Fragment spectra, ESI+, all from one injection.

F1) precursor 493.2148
m/z=135.0795, I=1.00 = C9H11O+
m/z=209.1159, I=0.39
m/z=325.1777, I=0.18
m/z=173.0949, I=0.13
m/z=191.1057, I=0.04
m/z=107.0485, I=0.03
m/z=493.2147, I=0.03 = C27H34NaO7+ (precursor)
m/z=247.1428, I=0.02
m/z=147.0795, I=0.02
m/z=295.1427, I=0.02
Interpretation: Tentative composition C27H34NaO7+. This ion alone may not settle the call. Eluted at 12.3 min.

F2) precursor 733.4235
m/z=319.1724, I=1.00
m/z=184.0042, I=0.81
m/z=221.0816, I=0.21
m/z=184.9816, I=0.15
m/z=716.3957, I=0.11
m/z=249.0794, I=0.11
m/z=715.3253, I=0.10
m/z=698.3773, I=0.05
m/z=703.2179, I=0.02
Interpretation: Candidate ion formulas, none certain: C39H61N2O11+ 0.16. Precursor loses NH3 to 716.3957. Eluted at 12.7 min.

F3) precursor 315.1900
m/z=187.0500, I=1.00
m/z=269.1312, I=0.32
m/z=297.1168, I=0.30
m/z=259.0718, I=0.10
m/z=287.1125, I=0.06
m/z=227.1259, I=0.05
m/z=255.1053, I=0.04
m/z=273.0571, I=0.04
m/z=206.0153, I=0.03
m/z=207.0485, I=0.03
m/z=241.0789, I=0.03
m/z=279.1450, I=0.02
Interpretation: Tentative composition C20H27O3+. A better scan would help confirm this. Much of the strong signal is not assigned to this ion. Eluted at 13.5 min.

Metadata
Source: Homo sapiens
MS platform: LTQ Orbitrap Velos
Preparation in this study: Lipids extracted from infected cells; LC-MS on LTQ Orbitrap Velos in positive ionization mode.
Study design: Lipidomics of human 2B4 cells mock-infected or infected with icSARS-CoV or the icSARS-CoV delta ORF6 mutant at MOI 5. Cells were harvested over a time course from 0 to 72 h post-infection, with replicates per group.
Strain: 2B4
Material: cells
Method: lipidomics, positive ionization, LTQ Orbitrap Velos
Time: 72 h post-infection
Treatment: icSARS-CoV delta ORF6 mutant infection
Dose: MOI 5
Dataset: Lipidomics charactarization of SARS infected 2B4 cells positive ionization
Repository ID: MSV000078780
